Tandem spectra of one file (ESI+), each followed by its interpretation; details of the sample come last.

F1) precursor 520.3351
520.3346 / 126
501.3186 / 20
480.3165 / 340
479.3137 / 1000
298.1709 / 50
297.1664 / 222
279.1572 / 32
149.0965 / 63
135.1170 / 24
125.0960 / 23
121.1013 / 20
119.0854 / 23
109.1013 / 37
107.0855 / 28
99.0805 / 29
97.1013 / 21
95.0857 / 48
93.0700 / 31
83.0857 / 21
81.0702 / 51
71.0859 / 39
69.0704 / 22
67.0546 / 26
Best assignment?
Fragments with one fitting formula: 149.0965 C10H13O+, 81.0702 C6H9+. RT = 307 s

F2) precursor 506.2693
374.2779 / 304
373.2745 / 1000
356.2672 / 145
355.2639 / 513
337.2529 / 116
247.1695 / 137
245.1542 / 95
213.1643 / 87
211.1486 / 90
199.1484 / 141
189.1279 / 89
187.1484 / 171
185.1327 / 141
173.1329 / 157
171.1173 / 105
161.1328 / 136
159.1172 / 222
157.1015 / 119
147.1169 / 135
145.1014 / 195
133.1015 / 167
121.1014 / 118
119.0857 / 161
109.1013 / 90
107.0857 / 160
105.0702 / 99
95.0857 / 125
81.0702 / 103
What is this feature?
Fragments with one fitting formula: 173.1329 C13H17+, 171.1173 C13H15+, 161.1328 C12H17+, 159.1172 C12H15+, 157.1015 C12H13+, 147.1169 C11H15+, 145.1014 C11H13+, 119.0857 C9H11+, 109.1013 C8H13+, 107.0857 C8H11+, 105.0702 C8H9+, 95.0857 C7H11+, 81.0702 C6H9+. Tentative formulas, best first: C26H40N3O5S+ 0.11. RT = 205 s

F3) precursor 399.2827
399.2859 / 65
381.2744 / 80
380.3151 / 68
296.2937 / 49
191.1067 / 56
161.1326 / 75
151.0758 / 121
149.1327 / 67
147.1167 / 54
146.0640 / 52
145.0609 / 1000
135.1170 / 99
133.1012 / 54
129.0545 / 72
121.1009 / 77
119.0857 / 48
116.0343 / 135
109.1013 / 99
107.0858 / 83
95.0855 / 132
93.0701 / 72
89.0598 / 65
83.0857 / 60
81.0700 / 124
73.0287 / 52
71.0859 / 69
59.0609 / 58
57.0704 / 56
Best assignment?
Fragments with one fitting formula: 161.1326 C12H17+, 149.1327 C11H17+, 147.1167 C11H15+, 145.0609 C5H9N2O3+, 135.1170 C10H15+, 116.0343 C4H6NO3+, 109.1013 C8H13+, 107.0858 C8H11+, 95.0855 C7H11+, 93.0701 C7H9+, 89.0598 C4H9O2+, 83.0857 C6H11+, 81.0700 C6H9+, 73.0287 C3H5O2+, 71.0859 C5H11+, 59.0609 C2H7N2+, 57.0704 C4H9+. RT = 306 s

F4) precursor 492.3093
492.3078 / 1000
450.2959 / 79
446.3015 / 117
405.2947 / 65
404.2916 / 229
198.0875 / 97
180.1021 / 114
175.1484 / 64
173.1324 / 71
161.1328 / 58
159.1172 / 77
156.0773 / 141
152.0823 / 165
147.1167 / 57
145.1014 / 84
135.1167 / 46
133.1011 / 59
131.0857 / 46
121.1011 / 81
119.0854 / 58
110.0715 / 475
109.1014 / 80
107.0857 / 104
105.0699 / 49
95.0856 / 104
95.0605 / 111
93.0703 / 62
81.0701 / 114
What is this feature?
Fragments with one fitting formula: 173.1324 C13H17+, 161.1328 C12H17+, 159.1172 C12H15+, 147.1167 C11H15+, 145.1014 C11H13+, 135.1167 C10H15+, 131.0857 C10H11+, 119.0854 C9H11+, 109.1014 C8H13+, 107.0857 C8H11+, 105.0699 C8H9+, 95.0856 C7H11+, 95.0605 C5H7N2+, 93.0703 C7H9+, 81.0701 C6H9+. Tentative formulas, best first: C26H42N3O6+ 0.22. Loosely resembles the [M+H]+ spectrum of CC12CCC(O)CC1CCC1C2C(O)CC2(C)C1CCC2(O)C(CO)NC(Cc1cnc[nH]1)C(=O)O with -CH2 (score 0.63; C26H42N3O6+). RT = 215 s

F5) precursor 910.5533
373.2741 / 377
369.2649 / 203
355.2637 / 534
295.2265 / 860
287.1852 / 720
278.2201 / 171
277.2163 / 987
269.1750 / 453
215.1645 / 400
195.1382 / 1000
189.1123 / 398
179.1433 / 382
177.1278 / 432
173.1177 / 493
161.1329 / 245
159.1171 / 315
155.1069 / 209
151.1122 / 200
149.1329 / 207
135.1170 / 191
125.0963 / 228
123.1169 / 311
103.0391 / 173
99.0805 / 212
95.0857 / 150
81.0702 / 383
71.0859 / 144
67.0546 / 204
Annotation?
Fragments with one fitting formula: 161.1329 C12H17+, 159.1171 C12H15+, 151.1122 C10H15O+, 149.1329 C11H17+, 135.1170 C10H15+, 123.1169 C9H15+, 103.0391 C4H7O3+, 95.0857 C7H11+, 81.0702 C6H9+, 71.0859 C5H11+, 67.0546 C5H7+. RT = 224 s

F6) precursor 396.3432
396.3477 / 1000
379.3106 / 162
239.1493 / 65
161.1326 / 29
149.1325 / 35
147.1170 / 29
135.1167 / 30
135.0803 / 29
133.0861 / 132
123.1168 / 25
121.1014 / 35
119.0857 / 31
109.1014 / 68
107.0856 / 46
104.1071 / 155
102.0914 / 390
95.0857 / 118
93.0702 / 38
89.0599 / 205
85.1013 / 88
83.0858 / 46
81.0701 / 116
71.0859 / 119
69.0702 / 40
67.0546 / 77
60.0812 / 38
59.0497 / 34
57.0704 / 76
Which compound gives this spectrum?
Fragments with one fitting formula: 161.1326 C12H17+, 149.1325 C11H17+, 147.1170 C11H15+, 135.1167 C10H15+, 123.1168 C9H15+, 119.0857 C9H11+, 109.1014 C8H13+, 107.0856 C8H11+, 104.1071 C5H14NO+, 95.0857 C7H11+, 93.0702 C7H9+, 89.0599 C4H9O2+, 85.1013 C6H13+, 83.0858 C6H11+, 81.0701 C6H9+, 71.0859 C5H11+, 69.0702 C5H9+, 67.0546 C5H7+, 60.0812 C3H10N+, 59.0497 C3H7O+, 57.0704 C4H9+. RT = 308 s

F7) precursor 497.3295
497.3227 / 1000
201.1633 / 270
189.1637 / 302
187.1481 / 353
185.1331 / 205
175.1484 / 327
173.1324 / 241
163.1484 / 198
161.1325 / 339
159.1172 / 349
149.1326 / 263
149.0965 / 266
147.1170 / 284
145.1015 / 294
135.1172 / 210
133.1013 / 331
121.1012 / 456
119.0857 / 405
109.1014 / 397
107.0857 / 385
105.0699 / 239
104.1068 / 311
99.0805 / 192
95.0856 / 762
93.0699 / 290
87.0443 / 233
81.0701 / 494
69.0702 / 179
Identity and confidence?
Fragments with one fitting formula: 173.1324 C13H17+, 163.1484 C12H19+, 161.1325 C12H17+, 159.1172 C12H15+, 149.1326 C11H17+, 149.0965 C10H13O+, 147.1170 C11H15+, 145.1015 C11H13+, 135.1172 C10H15+, 119.0857 C9H11+, 109.1014 C8H13+, 107.0857 C8H11+, 105.0699 C8H9+, 104.1068 C5H14NO+, 95.0856 C7H11+, 93.0699 C7H9+, 87.0443 C4H7O2+, 81.0701 C6H9+, 69.0702 C5H9+. RT = 301 s

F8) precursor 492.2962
376.2122 / 453 C21H30NO5+ loss of C6H12O2
330.2076 / 501 C20H28NO3+ loss of C7H14O4
312.1963 / 892 C20H26NO2+ loss of C7H16O5
302.1736 / 539
285.1486 / 484 C18H21O3+
275.2007 / 854 C18H27O2+
182.0815 / 603 C9H12NO3+
173.1330 / 446 C13H17+
165.0546 / 570 C9H9O3+
161.1324 / 456 C12H17+
159.1169 / 590 C12H15+
149.0959 / 538 C10H13O+
147.1171 / 508 C11H15+
145.1017 / 584 C11H13+
136.0763 / 419 C8H10NO+
133.1011 / 761
121.1014 / 551
119.0853 / 445 C9H11+
118.0868 / 399 C5H12NO2+
109.1013 / 607 C8H13+
107.0857 / 1000 C8H11+
105.0702 / 382 C8H9+
95.0857 / 898 C7H11+
93.0701 / 576 C7H9+
91.0545 / 390 C7H7+
83.0859 / 412 C6H11+
81.0702 / 878 C6H9+
67.0548 / 390 C5H7+
Annotation?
C27H42NO7+; most likely C27H41NO7 as [M+H]+. No structure assigned. RT = 207 s

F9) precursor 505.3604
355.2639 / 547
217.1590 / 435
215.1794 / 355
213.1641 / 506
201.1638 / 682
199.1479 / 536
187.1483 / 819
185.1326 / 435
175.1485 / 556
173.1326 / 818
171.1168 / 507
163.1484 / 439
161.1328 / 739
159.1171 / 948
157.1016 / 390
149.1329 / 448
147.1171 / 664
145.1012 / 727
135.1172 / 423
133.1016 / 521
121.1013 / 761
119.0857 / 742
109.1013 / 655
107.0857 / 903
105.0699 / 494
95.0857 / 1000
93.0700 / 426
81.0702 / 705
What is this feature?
Fragments with one fitting formula: 173.1326 C13H17+, 171.1168 C13H15+, 163.1484 C12H19+, 161.1328 C12H17+, 159.1171 C12H15+, 157.1016 C12H13+, 149.1329 C11H17+, 147.1171 C11H15+, 145.1012 C11H13+, 135.1172 C10H15+, 119.0857 C9H11+, 109.1013 C8H13+, 107.0857 C8H11+, 105.0699 C8H9+, 95.0857 C7H11+, 93.0700 C7H9+, 81.0702 C6H9+. Tentative formulas, best first: C24H49N4O7+ 0.09. RT = 247 s

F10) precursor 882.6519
474.3334 / 47
473.3243 / 339 C29H45O5+
455.3163 / 47 C29H43O4+
427.3215 / 172 C28H43O3+
410.3211 / 51
409.3098 / 161 C28H41O2+
381.3133 / 56
375.2898 / 48 C24H39O3+
358.2833 / 219
357.2795 / 1000 C24H37O2+
339.2690 / 82 C24H35O+
282.2790 / 53 C18H36NO+
275.1985 / 56
215.1798 / 61 C16H23+
189.1641 / 61 C14H21+
177.1633 / 76 C13H21+
175.1485 / 171 C13H19+
163.1489 / 50 C12H19+
161.1326 / 65 C12H17+
149.1331 / 137 C11H17+
147.1166 / 64 C11H15+
135.1170 / 84 C10H15+
121.1014 / 66
119.0860 / 60 C9H11+
107.0861 / 48 C8H11+
95.0857 / 83 C7H11+
93.0700 / 64 C7H9+
81.0701 / 155 C6H9+
Which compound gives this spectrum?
Ion formula probably C53H88NO9+. RT = 299 s

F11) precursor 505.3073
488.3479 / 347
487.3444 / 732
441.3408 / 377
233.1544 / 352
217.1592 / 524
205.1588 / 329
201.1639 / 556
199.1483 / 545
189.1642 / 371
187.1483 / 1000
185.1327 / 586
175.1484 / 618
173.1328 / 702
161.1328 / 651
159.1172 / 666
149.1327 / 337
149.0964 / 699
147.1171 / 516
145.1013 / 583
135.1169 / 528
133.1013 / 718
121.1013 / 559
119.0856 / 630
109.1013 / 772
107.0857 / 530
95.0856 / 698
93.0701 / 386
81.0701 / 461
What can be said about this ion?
Fragments with one fitting formula: 173.1328 C13H17+, 161.1328 C12H17+, 159.1172 C12H15+, 149.1327 C11H17+, 147.1171 C11H15+, 145.1013 C11H13+, 135.1169 C10H15+, 119.0856 C9H11+, 109.1013 C8H13+, 107.0857 C8H11+, 95.0856 C7H11+, 93.0701 C7H9+, 81.0701 C6H9+. RT = 253 s

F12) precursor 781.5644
374.2773 / 88
373.2743 / 451 C24H37O3+
356.2670 / 200
355.2638 / 1000 C24H35O2+
337.2532 / 51 C24H33O+
319.2414 / 30
261.1842 / 22
247.1697 / 24
245.1540 / 32
241.1951 / 37
227.1800 / 40 C17H23+
215.1799 / 23
213.1642 / 75 C16H21+
209.1324 / 23
201.1642 / 21
199.1485 / 40 C15H19+
185.1330 / 20
173.1323 / 21
161.1331 / 21
159.1172 / 38
147.1169 / 25
145.1013 / 34
133.1013 / 29
119.0858 / 27
107.0858 / 37
105.0698 / 28
95.0855 / 27
81.0698 / 22
Identity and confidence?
Ion formula probably C48H77O8+. Another ion of the same compound would help confirm this. RT = 223 s

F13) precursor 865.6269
473.3250 / 63
437.3072 / 72 C29H41O3+
358.2827 / 211
357.2793 / 1000 C24H37O2+
339.2688 / 114 C24H35O+
321.2579 / 69 C24H33+
247.1698 / 61 C16H23O2+
221.1539 / 65 C14H21O2+
215.1799 / 92 C16H23+
201.1638 / 82 C15H21+
195.1378 / 62 C12H19O2+
189.1638 / 74 C14H21+
187.1481 / 99 C14H19+
177.1639 / 59 C13H21+
175.1483 / 222 C13H19+
163.1484 / 68 C12H19+
161.1326 / 116 C12H17+
149.1326 / 210 C11H17+
147.1170 / 84 C11H15+
135.1168 / 99 C10H15+
133.1014 / 65
121.1011 / 88
119.0857 / 59 C9H11+
109.1013 / 77 C8H13+
107.0857 / 65 C8H11+
95.0856 / 101 C7H11+
81.0701 / 81 C6H9+
80.9481 / 63
Best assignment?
Ion formula probably C50H86N2NaO8+. Another ion of the same compound would help confirm this. RT = 299 s

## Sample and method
Sample origin: Mus musculus
MS platform: Q Exactive
Material: feces
Strain: C57BL/6N
Method: C18 UHPLC, Q Exactive, positive mode
Title: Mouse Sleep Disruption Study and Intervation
Keywords: Sleep Disruption
MassIVE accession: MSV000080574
